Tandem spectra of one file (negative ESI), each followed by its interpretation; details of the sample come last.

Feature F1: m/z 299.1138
VERY STRONG (>60%) | 59.014 [C2H3O2-], 138.056
STRONG (25-60%) | 71.014 [C3H3O2-], 89.025 [C3H5O3-], 101.025 [C4H5O3-], 119.050 [C8H7O-]
MEDIUM (5-25%) | 85.030 [C4H5O2-], 93.035 [C6H5O-], 113.025 [C5H5O3-], 119.035 [C4H7O4-], 123.033, 137.024 [C7H5O3-]
WEAK (<5%) | 58.006, 299.114 [C14H19O7- precursor]
Which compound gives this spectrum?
The ion is C14H19O7-. Likely class: Organooxygen compounds. Estimated probability 1.00. CE 27.5.

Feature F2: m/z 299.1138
VERY STRONG (>60%) | 59.014 [C2H3O2-], 138.056
STRONG (25-60%) | 71.014 [C3H3O2-], 89.025 [C3H5O3-], 101.025 [C4H5O3-], 119.050 [C8H7O-]
MEDIUM (5-25%) | 85.030 [C4H5O2-], 93.035 [C6H5O-], 113.025 [C5H5O3-], 119.035 [C4H7O4-], 123.033, 137.024 [C7H5O3-]
WEAK (<5%) | 58.006, 299.114 [C14H19O7- precursor]
What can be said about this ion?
The ion is C14H19O7-. Estimated probability 1.00. CE 27.5.

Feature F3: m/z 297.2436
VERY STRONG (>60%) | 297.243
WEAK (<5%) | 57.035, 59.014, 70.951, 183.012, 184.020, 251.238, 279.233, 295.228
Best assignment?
The ion is C18H33O3-. CE 27.5.

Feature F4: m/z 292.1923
VERY STRONG (>60%) | 156.140 [C9H18NO-]
MEDIUM (5-25%) | 200.129 [C10H18NO3-], 220.147, 221.155 [C14H21O2-], 236.106
WEAK (<5%) | 157.143
What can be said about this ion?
Likely Nonivamide, CCCCCCCCC(=O)NCc1ccc(O)c(OC)c1 (C17H27NO3, [M-H]-). Estimated probability 0.74. CE 27.5.
Candidates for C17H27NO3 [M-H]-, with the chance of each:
Nonivamide, CCCCCCCCC(=O)NCc1ccc(O)c(OC)c1 (0.74)
Nordihydrocapsaicin, COc1cc(CNC(=O)CCCCCC(C)C)ccc1O (0.16)
not listed (0.10)

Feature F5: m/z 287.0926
VERY STRONG (>60%) | 151.040 [C8H7O3-]
MEDIUM (5-25%) | 65.040 [C5H5-], 107.050 [C7H7O-], 109.030 [C6H5O2-], 287.093 [C16H15O5- precursor]
WEAK (<5%) | 108.022, 121.030 [C7H5O2-], 122.038, 135.009, 150.032, 152.044
Annotation?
Likely 4,2',4'-Trihydroxy-3-methoxydihydrochalcone, COc1cc(CCC(=O)c2ccc(O)cc2O)ccc1O (C16H16O5, [M-H]-). Estimated probability 0.80. CE 27.5.
Candidates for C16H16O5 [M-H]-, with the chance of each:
4,2',4'-Trihydroxy-3-methoxydihydrochalcone, COc1cc(CCC(=O)c2ccc(O)cc2O)ccc1O (0.80)
not listed (0.20)

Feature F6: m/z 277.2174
VERY STRONG (>60%) | 277.217 [C18H29O2- precursor]
WEAK (<5%) | 59.014 [C2H3O2-], 88.942, 233.226, 259.207 [C18H27O-]
What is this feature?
Likely formula C18H30O2 ([M-H]-, ion C18H29O2-). Estimated probability 0.98. CE 27.5.

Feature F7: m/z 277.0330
VERY STRONG (>60%) | 96.970 [H2O4P-]
STRONG (25-60%) | 78.959 [O3P-]
WEAK (<5%) | 69.692
What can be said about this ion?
Likely formula C6H15O10P ([M-H]-, ion C6H14O10P-). Likely class: Organic phosphoric acids and derivatives. Estimated probability 0.98. CE 27.5.
Candidates, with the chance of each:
O=P(O)(O)OC(O)C(O)C(O)C(O)C(O)CO as [M-H]- (0.29)
Xylitol 5-phosphate, O=P(O)(O)OCC(O)C(O)C(O)CO as [M+HCOO]- (0.16)
O=P(O)(O)OCC(O)C(O)C(O)C(O)C(O)O as [M-H]- (in silico) (0.03)
not listed (0.52)

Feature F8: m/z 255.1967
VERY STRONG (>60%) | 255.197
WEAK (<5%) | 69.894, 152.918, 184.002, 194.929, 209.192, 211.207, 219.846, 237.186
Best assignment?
Best ion formula, uncertain: C15H27O3-. CE 27.5.

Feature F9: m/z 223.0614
VERY STRONG (>60%) | 109.030 [C6H5O2-], 208.038 [C10H8O5-•]
STRONG (25-60%) | 135.045 [C8H7O2-], 149.024 [C8H5O3-], 164.048 [C9H8O3-•], 179.035 [C9H7O4-], 193.014 [C9H5O5-], 223.061 [C11H11O5- precursor]
MEDIUM (5-25%) | 93.035 [C6H5O-], 121.030 [C7H5O2-], 152.012 [C7H4O4-•], 163.040 [C9H7O3-], 165.019 [C8H5O4-], 179.071 [C10H11O3-]
Annotation?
Best ion formula, uncertain: C11H11O5-. This spectrum alone may not be enough to confirm it. Estimated probability 0.80. CE 27.5.

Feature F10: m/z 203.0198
VERY STRONG (>60%) | 69.035 [C4H5O-], 97.030 [C5H5O2-], 203.020 [C7H7O7- precursor]
STRONG (25-60%) | 71.014 [C3H3O2-], 141.020 [C6H5O4-]
MEDIUM (5-25%) | 72.993 [C2HO3-], 79.019 [C5H3O-], 85.030 [C4H5O2-], 87.009 [C3H3O3-], 95.014 [C5H3O2-], 115.004 [C4H3O4-], 129.020 [C5H5O4-]
WEAK (<5%) | 75.009 [C2H3O3-], 123.009
Identity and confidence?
Tentatively Daucic acid, O=C(O)C1=CC(O)C(O)C(C(=O)O)O1 (C7H8O7, [M-H]-). Estimated probability 0.62. CE 27.5.
Candidates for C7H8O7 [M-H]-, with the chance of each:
Daucic acid, O=C(O)C1=CC(O)C(O)C(C(=O)O)O1 (0.62)
O=C(O)CC(O)C1OC(=O)C(O)=C1O (0.04)
not listed (0.34)

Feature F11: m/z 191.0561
VERY STRONG (>60%) | 191.056 [C7H11O6- precursor]
STRONG (25-60%) | 85.030 [C4H5O2-], 111.009 [C5H3O3-]
MEDIUM (5-25%) | 87.009 [C3H3O3-]
WEAK (<5%) | 57.034 [C3H5O-], 59.014 [C2H3O2- acetate or sugar cross-ring ion], 67.019, 71.014, 93.035 [C6H5O-], 111.045, 127.040 [C6H7O3-], 129.019 [C5H5O4-], 173.009, 173.045
Annotation?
Likely Quinic acid, O=C(O)C1(O)CC(O)C(O)C(O)C1 (C7H12O6, [M-H]-). Estimated probability 0.82. CE 27.5.
Candidates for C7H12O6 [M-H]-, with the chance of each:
Quinic acid, O=C(O)C1(O)CC(O)C(O)C(O)C1 (0.82)
not listed (0.18)

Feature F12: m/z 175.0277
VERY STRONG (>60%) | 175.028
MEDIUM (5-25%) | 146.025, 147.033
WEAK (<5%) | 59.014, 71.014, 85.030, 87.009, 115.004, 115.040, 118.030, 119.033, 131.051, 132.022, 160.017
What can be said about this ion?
Mass differences fit CO to 147.033, HNCO to 132.022. Fragments with one fitting formula: 85.030 C4H5O2-, 71.014 C3H3O2-, 59.014 C2H3O2-. No formula scored well. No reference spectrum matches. CE 27.5.

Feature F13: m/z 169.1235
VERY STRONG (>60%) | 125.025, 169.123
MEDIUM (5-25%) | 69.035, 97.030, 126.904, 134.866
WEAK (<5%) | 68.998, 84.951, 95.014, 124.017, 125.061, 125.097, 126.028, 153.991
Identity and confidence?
The ion is C10H17O2-. CE 27.5.

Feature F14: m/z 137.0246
VERY STRONG (>60%) | 93.035 [C6H5O-]
MEDIUM (5-25%) | 137.025 [C7H5O3- precursor]
WEAK (<5%) | 94.038
Identity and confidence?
Tentatively Salicylic acid, O=C(O)c1ccccc1O (C7H6O3, [M-H]-). Estimated probability 0.52. CE 27.5.
Candidates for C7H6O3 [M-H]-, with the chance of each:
Salicylic acid, O=C(O)c1ccccc1O (0.52)
4-Hydroxybenzoic acid, O=C(O)c1ccc(O)cc1 (0.18)
O=C(O)C1=CC(=CO)C=C1 (0.05)
not listed (0.25)

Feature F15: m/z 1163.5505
VERY STRONG (>60%) | 1103.529 [C53H83O24-]
STRONG (25-60%) | 421.312 [C29H41O2-]
MEDIUM (5-25%) | 85.030 [C4H5O2-], 89.025 [C3H5O3-], 101.025 [C4H5O3-], 113.025 [C5H5O3-], 553.354, 699.412 [C40H59O10-], 861.464 [C46H69O15-], 1023.518 [C52H79O20-], 1041.529 [C52H81O21-], 1104.531
WEAK (<5%) | 131.035 [C5H7O4-], 941.477 [C47H73O19-]
Best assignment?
Best ion formula, uncertain: C55H87O26-. Estimated probability 0.64. CE 27.5.

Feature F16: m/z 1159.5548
VERY STRONG (>60%) | 911.501 [C47H75O17-]
STRONG (25-60%) | 749.448 [C41H65O12-]
MEDIUM (5-25%) | 471.348 [C30H47O4-], 603.391, 893.491 [C47H73O16-], 912.505, 953.512 [C49H77O18-]
WEAK (<5%) | 85.030, 101.025 [C4H5O3-], 113.025, 585.380, 750.452, 894.497, 911.994
Best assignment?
Best ion formula, uncertain: C56H87O25-. Estimated probability 0.51. CE 27.5.

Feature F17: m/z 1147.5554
VERY STRONG (>60%) | 1087.534 [C53H83O23-]
MEDIUM (5-25%) | 85.030 [C4H5O2-], 89.025 [C3H5O3-], 101.025 [C4H5O3-], 113.025 [C5H5O3-], 881.492 [C46H73O16-], 925.482 [C47H73O18-], 1088.536
WEAK (<5%) | 119.035, 131.035
What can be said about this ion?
Best ion formula, uncertain: C55H87O25-. Estimated probability 0.61. CE 27.5.

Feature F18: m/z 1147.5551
VERY STRONG (>60%) | 925.481 [C47H73O18-]
MEDIUM (5-25%) | 101.025 [C4H5O3-], 907.470 [C47H71O17-], 926.484
WEAK (<5%) | 85.030 [C4H5O2-], 89.025, 113.025, 131.035 [C5H7O4-], 191.056, 467.316, 679.370, 745.417, 967.493
Best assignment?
Likely formula C53H84O23 ([M+CH3COO]-, ion C55H87O25-). Estimated probability 0.85. CE 27.5.

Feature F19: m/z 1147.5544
VERY STRONG (>60%) | 88.988 [C2HO4-]
MEDIUM (5-25%) | 895.507 [C47H75O16-]
WEAK (<5%) | 89.024 [C3H5O3-]
Annotation?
Best ion formula, uncertain: C55H87O25-. Estimated probability 0.65. CE 27.5.

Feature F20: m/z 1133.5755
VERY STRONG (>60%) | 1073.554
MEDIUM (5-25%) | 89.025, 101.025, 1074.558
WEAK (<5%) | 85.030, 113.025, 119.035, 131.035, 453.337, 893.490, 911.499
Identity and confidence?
Fragments with one fitting formula: 101.025 C4H5O3-, 89.025 C3H5O3-. No formula scored well. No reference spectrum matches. CE 27.5.

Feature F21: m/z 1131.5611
VERY STRONG (>60%) | 865.496 [C46H73O15-]
STRONG (25-60%) | 909.486 [C47H73O17-]
MEDIUM (5-25%) | 85.030 [C4H5O2-], 89.024 [C3H5O3-], 101.025 [C4H5O3-], 131.035 [C5H7O4-], 703.443 [C40H63O10-], 847.486 [C46H71O14-], 866.500, 910.495
WEAK (<5%) | 83.014, 87.009, 113.024 [C5H5O3-], 765.447
Identity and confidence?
Tentatively CC1OC(OC2C(O)COC(OC3C(OC4CCC5(C)C(CCC6(C)C5CC=C5C7CC(C)(C)CCC7(C(=O)OC7OC(CO)C(O)C(O)C7O)CCC56C)C4(C)C)OC(C(=O)O)C(O)C3O)C2O)C(O)C(O)C1O or a related isomer (C53H84O22, [M+CH3COO]-). Estimated probability 0.58. CE 27.5.

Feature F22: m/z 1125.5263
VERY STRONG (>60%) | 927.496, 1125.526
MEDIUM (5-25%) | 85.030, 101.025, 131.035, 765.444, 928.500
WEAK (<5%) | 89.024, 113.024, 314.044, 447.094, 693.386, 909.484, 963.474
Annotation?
Fragments with one fitting formula: 131.035 C5H7O4-, 101.025 C4H5O3-, 85.030 C4H5O2-. No formula scored well. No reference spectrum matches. CE 27.5.

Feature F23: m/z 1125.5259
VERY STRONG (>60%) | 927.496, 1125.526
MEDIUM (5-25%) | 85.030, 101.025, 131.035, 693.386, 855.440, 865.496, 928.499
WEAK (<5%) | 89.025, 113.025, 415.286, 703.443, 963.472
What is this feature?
Fragments with one fitting formula: 131.035 C5H7O4-, 113.025 C5H5O3-, 101.025 C4H5O3-, 85.030 C4H5O2-. No formula scored well. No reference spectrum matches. CE 27.5.

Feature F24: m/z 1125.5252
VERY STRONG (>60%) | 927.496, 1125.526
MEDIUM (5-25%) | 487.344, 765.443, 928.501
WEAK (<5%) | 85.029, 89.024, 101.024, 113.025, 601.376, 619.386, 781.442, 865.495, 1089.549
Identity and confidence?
Fragments with one fitting formula: 101.024 C4H5O3-, 89.024 C3H5O3-, 85.029 C4H5O2-. No formula scored well. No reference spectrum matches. CE 27.5.

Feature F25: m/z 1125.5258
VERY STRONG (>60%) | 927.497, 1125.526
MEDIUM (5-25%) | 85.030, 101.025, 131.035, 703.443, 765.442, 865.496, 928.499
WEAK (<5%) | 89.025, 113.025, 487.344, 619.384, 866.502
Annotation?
Fragments with one fitting formula: 131.035 C5H7O4-, 101.025 C4H5O3-, 89.025 C3H5O3-, 85.030 C4H5O2-. No formula scored well. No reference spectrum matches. CE 27.5.

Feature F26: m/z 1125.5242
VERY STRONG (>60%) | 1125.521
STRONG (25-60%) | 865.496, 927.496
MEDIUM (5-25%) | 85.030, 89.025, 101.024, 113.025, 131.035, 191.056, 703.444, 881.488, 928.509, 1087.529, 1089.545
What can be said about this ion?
Fragments with one fitting formula: 131.035 C5H7O4-, 113.025 C5H5O3-, 101.024 C4H5O3-, 89.025 C3H5O3-, 85.030 C4H5O2-. No formula scored well. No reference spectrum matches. CE 27.5.

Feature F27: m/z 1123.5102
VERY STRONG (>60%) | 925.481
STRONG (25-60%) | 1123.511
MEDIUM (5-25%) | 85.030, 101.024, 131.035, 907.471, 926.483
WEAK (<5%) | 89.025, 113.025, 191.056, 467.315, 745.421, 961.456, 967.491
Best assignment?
Fragments with one fitting formula: 131.035 C5H7O4-, 101.024 C4H5O3-, 85.030 C4H5O2-. No formula scored well. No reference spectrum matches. CE 27.5.

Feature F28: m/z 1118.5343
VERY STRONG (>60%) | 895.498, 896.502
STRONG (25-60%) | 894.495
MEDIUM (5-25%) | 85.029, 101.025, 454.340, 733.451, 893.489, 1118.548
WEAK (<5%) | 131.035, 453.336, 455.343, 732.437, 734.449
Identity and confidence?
Fragments with one fitting formula: 101.025 C4H5O3-, 85.029 C4H5O2-. No formula scored well. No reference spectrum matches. CE 27.5.

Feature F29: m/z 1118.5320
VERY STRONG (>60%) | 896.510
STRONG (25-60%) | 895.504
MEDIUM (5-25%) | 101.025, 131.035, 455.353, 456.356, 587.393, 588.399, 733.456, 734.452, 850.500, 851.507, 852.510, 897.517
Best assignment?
Fragments with one fitting formula: 131.035 C5H7O4-, 101.025 C4H5O3-. No formula scored well. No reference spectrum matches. CE 27.5.

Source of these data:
Study organism: Ilex latifolia
Mass spectrometer: Q Exactive
Project: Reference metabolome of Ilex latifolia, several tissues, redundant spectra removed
